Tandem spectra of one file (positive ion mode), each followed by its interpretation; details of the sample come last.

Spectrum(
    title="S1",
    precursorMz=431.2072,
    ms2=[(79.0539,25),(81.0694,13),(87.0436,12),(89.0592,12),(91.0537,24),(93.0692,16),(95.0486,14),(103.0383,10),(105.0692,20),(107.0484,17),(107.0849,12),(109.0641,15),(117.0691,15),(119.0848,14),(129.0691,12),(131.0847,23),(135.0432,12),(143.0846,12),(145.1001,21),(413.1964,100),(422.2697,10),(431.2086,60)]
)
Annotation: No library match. Candidate ion formulas, none certain: C21H35O7S+, score 0.88. Assuming C21H35O7S+: peaks explained: 413.1964 C21H33O6S+, 145.1001 C11H13+, 143.0846 C11H11+, 135.0432 C8H7O2+, 131.0847 C10H11+, 129.0691 C10H9+, 119.0848 C9H11+, 117.0691 C9H9+, 109.0641 C7H9O+, 107.0849 C8H11+, 107.0484 C7H7O+, 105.0692 C8H9+, 103.0383 C4H7O3+, 95.0486 C6H7O+, 93.0692 C7H9+, 91.0537 C7H7+, 89.0592 C4H9O2+, 87.0436 C4H7O2+, 81.0694 C6H9+, 79.0539 C6H7+. Neutral losses: H2O to 413.1964. tR 293 s.

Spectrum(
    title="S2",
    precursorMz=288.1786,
    ms2=[(81.0697,33,"C6H9+"),(83.0491,24,"C5H7O+"),(86.0959,30,"C5H12N+"),(91.0536,33,"C7H7+"),(93.0691,35,"C7H9+"),(95.0482,30,"C6H7O+"),(95.0851,25,"C7H11+"),(105.0697,27,"C8H9+"),(107.0848,73,"C8H11+"),(109.0637,36,"C7H9O+"),(112.0751,31,"C6H10NO+"),(119.0846,26,"C9H11+"),(133.1001,36,"C10H13+"),(135.0794,41,"C9H11O+"),(149.0950,35,"C10H13O+"),(153.0903,25,"C9H13O2+"),(165.0901,44),(207.1004,42,"C12H15O3+ (loss of C2H11NO2)"),(253.1430,27),(259.1857,31),(270.1917,63),(279.1994,100)]
)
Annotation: Best ion formula, uncertain: C14H26NO5+. tR 232 s.

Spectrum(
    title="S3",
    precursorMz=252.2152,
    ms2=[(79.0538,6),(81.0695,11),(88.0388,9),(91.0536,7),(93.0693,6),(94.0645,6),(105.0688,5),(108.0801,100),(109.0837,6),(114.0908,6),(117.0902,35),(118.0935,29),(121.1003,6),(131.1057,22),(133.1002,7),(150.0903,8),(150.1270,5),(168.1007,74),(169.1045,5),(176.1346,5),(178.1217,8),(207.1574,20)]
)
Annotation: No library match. No confident formula. Neutral losses: C2H7N to 207.1574. tR 257 s.

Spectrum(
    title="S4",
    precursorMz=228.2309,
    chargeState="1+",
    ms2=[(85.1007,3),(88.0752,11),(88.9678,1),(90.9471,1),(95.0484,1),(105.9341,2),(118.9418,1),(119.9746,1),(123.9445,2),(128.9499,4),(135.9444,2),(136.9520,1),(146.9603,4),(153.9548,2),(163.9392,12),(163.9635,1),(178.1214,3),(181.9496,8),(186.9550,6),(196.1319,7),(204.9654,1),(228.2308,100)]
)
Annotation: Best ion formula, uncertain: C14H30NO+. tR 340 s.

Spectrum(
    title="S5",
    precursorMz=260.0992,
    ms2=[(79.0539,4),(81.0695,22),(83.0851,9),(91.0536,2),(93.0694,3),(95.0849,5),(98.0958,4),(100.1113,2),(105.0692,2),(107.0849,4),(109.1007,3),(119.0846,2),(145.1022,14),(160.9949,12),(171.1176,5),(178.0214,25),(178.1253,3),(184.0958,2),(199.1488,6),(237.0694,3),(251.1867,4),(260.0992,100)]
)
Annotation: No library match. No confident formula. By mass alone: 109.1007 C8H13+, 107.0849 C8H11+, 105.0692 C8H9+, 98.0958 C6H12N+, 95.0849 C7H11+, 93.0694 C7H9+, 91.0536 C7H7+, 83.0851 C6H11+, 81.0695 C6H9+, 79.0539 C6H7+. tR 249 s.

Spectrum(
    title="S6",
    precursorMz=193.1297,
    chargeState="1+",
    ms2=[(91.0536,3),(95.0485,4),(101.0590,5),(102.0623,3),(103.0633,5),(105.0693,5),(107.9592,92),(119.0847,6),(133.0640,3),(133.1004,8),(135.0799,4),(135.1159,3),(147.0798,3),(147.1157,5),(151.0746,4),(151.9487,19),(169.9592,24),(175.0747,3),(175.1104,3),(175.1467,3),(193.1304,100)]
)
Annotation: Ion formula C9H18N2NaO+; adduct and structure open. Another ion of the same compound would help confirm this. Much of the strong signal is not assigned to this ion. tR 315 s.

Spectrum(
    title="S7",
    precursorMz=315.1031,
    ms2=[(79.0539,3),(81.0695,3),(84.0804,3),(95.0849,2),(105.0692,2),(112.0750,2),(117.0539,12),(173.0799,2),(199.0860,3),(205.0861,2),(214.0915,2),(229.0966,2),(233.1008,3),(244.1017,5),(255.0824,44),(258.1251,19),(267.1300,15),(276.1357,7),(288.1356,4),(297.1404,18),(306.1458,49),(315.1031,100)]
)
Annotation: Ion formula C12H20NaO8+; adduct and structure open. This scan alone may not settle the call. tR 267 s.

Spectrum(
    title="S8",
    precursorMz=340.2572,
    ms2=[(82.0647,8,"C5H8N+"),(83.0851,14,"C6H11+"),(100.0751,8,"C5H10NO+"),(100.1114,100,"C6H14N+"),(110.0593,12,"C6H8NO+"),(111.0432,14,"C6H7O2+"),(128.0697,18,"C6H10NO2+"),(141.1138,10),(182.1527,47,"C11H20NO+"),(199.1792,7,"C11H23N2O+"),(209.1635,36,"C12H21N2O+"),(210.1475,78,"C12H20NO2+"),(213.1765,41),(226.1899,10,"C12H24N3O+"),(227.1740,64,"C12H23N2O2+"),(276.7261,73),(277.2275,13),(317.1108,56),(326.2784,17),(331.2519,11),(335.1212,12),(340.2571,20,"C18H34N3O3+ (precursor)")]
)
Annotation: Best ion formula, uncertain: C18H34N3O3+. tR 314 s.

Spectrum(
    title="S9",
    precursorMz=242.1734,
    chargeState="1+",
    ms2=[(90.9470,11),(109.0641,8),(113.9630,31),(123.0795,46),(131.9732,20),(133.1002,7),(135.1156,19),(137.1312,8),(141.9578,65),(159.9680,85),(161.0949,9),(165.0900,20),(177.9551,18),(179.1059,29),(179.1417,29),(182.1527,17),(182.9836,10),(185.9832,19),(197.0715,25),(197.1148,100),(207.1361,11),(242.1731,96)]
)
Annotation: C13H24NO3+; most likely C13H20O3 as [M+NH4]+. No structure assigned. Much of the strong signal is not assigned to this ion. tR 281 s.

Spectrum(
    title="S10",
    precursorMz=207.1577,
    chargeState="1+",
    ms2=[(83.0851,6,"C6H11+"),(89.0592,100,"C4H9O2+"),(100.0751,5),(101.0954,15,"C6H13O+"),(103.0747,5,"C5H11O2+"),(105.0692,7,"C8H9+"),(107.0695,5,"C4H11O3+"),(107.0848,8,"C8H11+"),(119.0847,8,"C9H11+ (loss of CH12O4)"),(121.1006,4,"C9H13+ (loss of CH10O4)"),(123.0795,6,"C8H11O+ (loss of C2H12O3)"),(133.0851,14,"C6H13O3+ (loss of C4H10O)"),(145.1005,4),(147.0796,7),(147.1159,12),(149.0953,11),(151.0745,9),(151.0951,10,"C6H15O4+ (loss of C4H8)"),(165.0900,6),(171.1154,4),(189.0900,4),(189.1261,12)]
)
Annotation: Likely Triethylene glycol monobutyl ether, CCCCOCCOCCOCCO or a close isomer (C10H22O4, [M+H]+). Class: Organooxygen compounds. tR 302 s.
Candidates for C10H22O4 [M+H]+, with the chance of each: Triethylene glycol monobutyl ether, CCCCOCCOCCOCCO (0.27) | not listed (0.73)

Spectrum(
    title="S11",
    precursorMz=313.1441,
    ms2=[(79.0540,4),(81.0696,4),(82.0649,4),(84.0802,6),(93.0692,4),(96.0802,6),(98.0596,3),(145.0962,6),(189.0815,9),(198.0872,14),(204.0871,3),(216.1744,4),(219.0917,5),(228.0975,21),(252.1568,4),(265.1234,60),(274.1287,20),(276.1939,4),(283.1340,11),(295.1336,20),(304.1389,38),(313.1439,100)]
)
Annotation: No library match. No confident formula. Neutral losses: H2O to 295.1336, CH2O to 283.1340. By mass alone: 98.0596 C5H8NO+, 96.0802 C6H10N+, 93.0692 C7H9+, 84.0802 C5H10N+, 82.0649 C5H8N+, 81.0696 C6H9+, 79.0540 C6H7+. tR 274 s.

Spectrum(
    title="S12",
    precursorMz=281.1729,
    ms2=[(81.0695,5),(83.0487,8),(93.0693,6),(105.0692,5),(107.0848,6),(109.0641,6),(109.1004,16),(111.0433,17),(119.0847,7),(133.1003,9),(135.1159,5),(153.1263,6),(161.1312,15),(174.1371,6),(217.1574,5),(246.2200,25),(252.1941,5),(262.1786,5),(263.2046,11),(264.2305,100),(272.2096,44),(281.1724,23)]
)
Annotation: C16H25O4+; most likely C16H24O4 as [M+H]+. No structure assigned. Much of the strong signal is not assigned to this ion. tR 294 s.

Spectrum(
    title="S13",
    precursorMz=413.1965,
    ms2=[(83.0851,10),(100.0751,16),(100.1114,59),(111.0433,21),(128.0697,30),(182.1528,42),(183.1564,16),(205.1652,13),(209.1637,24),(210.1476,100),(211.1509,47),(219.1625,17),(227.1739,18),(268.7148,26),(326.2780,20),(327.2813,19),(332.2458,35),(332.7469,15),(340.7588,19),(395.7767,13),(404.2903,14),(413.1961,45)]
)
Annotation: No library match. No confident formula. By mass alone: 128.0697 C6H10NO2+, 111.0433 C6H7O2+, 100.1114 C6H14N+, 100.0751 C5H10NO+, 83.0851 C6H11+. tR 293 s.

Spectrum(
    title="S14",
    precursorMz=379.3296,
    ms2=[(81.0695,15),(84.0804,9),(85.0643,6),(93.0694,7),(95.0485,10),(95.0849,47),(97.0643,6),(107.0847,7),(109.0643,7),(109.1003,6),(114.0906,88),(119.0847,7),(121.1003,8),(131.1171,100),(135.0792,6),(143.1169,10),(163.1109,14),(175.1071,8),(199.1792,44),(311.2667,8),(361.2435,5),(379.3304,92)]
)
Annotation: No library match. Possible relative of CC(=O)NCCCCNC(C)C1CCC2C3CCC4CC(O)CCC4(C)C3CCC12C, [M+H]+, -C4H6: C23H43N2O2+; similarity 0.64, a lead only. Candidate ion formulas, none certain: C23H43N2O2+, score 0.76. Top candidate: [M+H]+ of C23H42N2O2. Assuming C23H43N2O2+: assigned ions: 311.2667 C18H35N2O2+, 199.1792 C11H23N2O+, 163.1109 C11H15O+, 143.1169 C7H15N2O+, 135.0792 C9H11O+, 131.1171 C6H15N2O+, 121.1003 C9H13+, 119.0847 C9H11+, 114.0906 C6H12NO+, 109.1003 C8H13+, 109.0643 C7H9O+, 107.0847 C8H11+, 97.0643 C6H9O+, 95.0849 C7H11+, 95.0485 C6H7O+, 93.0694 C7H9+, 85.0643 C5H9O+, 84.0804 C5H10N+, 81.0695 C6H9+. tR 336 s.

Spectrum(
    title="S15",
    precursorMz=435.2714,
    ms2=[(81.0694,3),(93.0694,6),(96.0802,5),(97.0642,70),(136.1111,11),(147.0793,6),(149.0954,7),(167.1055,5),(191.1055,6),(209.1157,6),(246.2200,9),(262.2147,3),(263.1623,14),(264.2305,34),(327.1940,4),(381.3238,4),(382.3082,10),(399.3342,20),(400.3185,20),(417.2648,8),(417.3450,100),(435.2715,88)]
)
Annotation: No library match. No confident formula. By mass alone: 149.0954 C10H13O+, 136.1111 C9H14N+, 97.0642 C6H9O+, 96.0802 C6H10N+, 93.0694 C7H9+. tR 225 s.

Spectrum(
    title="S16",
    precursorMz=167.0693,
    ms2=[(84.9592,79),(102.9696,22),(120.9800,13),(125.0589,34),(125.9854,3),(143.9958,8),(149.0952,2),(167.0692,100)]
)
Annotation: C9H11O3+; most likely C9H10O3 as [M+H]+. No structure assigned. tR 269 s.

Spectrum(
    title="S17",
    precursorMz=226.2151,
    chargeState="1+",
    ms2=[(84.0803,3,"C5H10N+"),(84.9593,7),(88.0752,2),(90.0908,62,"C4H12NO+"),(102.0907,9,"C5H12NO+"),(114.9556,4),(115.9633,3),(116.9713,3),(117.9790,6),(132.9658,3),(143.9962,2),(156.1374,15,"C9H18NO+ (loss of C5H10)"),(158.1530,50,"C9H20NO+ (loss of C5H8)"),(161.9447,4),(161.9685,11),(162.0062,9),(179.9546,4),(226.2152,100,"C14H28NO+ (precursor)")]
)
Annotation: Ion formula C14H28NO+; adduct and structure open. This scan alone may not settle the call. tR 230 s.

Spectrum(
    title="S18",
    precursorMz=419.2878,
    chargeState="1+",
    ms2=[(81.0332,6,"C5H5O+"),(81.0696,4,"C6H9+"),(84.0438,6,"C4H6NO+"),(93.0695,5,"C7H9+"),(95.0483,5,"C6H7O+"),(99.0434,3,"C5H7O2+"),(107.0846,5,"C8H11+"),(109.0641,5,"C7H9O+"),(109.1005,4,"C8H13+"),(113.0590,3,"C6H9O2+"),(114.0907,5,"C6H12NO+"),(119.0850,3,"C9H11+"),(141.0537,7,"C7H9O3+"),(149.0953,4,"C10H13O+"),(150.0902,16,"C9H12NO+"),(162.0901,6,"C10H12NO+"),(163.1108,4,"C11H15O+"),(210.1477,3,"C12H20NO2+"),(347.2028,8),(383.2660,6,"C24H35N2O2+ (loss of 2 H2O)"),(401.2783,20,"C24H37N2O3+ (loss of H2O)"),(419.2887,100,"C24H39N2O4+ (precursor)")]
)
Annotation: C24H39N2O4+; most likely C24H38N2O4 as [M+H]+. No structure assigned. tR 301 s.

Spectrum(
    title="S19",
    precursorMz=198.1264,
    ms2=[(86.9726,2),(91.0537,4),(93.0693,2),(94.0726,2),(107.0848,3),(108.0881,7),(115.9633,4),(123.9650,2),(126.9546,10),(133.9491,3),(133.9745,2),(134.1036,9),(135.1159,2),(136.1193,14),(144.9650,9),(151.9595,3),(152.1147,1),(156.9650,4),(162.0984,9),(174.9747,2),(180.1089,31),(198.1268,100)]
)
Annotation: Best ion formula, uncertain: C14H16N+. The call may need more than this one scan. tR 278 s.

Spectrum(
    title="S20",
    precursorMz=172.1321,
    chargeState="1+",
    ms2=[(81.0695,5,"C6H9+ (loss of C3H9NO2)"),(83.0851,5,"C6H11+ (loss of C3H7NO2)"),(89.9393,3),(95.0849,6,"C7H11+ (loss of C2H7NO2)"),(107.9497,4),(109.1004,100,"C8H13+ (loss of CH5NO2)"),(111.0796,4),(119.0847,8,"C9H11+ (loss of 2 H2O + NH3)"),(125.9601,7),(130.9655,10),(137.0952,7,"C9H13O+ (loss of H2O + NH3)"),(148.9760,30),(155.1056,12,"C9H15O2+ (loss of NH3)"),(172.1319,4,"C9H18NO2+ (precursor)")]
)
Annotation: C9H18NO2+; most likely C9H14O2 as [M+NH4]+. No structure assigned. tR 331 s.

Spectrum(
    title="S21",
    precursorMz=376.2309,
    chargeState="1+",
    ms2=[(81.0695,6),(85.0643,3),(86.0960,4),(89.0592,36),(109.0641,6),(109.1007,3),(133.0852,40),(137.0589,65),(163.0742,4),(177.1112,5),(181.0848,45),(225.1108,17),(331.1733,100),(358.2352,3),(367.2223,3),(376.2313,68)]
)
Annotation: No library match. Candidate ion formulas, none certain: C18H34NO7+, score 0.76. Assuming C18H34NO7+: main product ions: 331.1733 C16H27O7+, 181.0848 C10H13O3+, 177.1112 C8H17O4+, 163.0742 C10H11O2+, 137.0589 C8H9O2+, 133.0852 C6H13O3+, 109.0641 C7H9O+, 89.0592 C4H9O2+, 81.0695 C6H9+. Neutral losses: C2H7N to 331.1733. tR 272 s.

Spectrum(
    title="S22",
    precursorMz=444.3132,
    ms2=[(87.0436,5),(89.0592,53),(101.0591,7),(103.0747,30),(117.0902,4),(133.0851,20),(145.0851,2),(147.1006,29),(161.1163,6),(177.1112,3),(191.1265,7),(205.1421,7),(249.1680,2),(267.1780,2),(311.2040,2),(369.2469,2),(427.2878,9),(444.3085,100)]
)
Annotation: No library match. No confident formula. Neutral losses: NH3 to 427.2878. By mass alone: 161.1163 C8H17O3+, 147.1006 C7H15O3+, 133.0851 C6H13O3+, 117.0902 C6H13O2+, 103.0747 C5H11O2+, 101.0591 C5H9O2+, 89.0592 C4H9O2+, 87.0436 C4H7O2+. Possible markers: 133.0851 (polyethylene glycol unit), 89.0592 (polyethylene glycol unit). tR 309 s.

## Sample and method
Source given for the study: environmental samples
Mass spectrometer: Q Exactive
Preparation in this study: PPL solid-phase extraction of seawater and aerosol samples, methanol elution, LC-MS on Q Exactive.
Time: bloom 3
Extract: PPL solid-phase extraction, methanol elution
Study: IIN - MART2018 Sea Spray Aerosol
Repository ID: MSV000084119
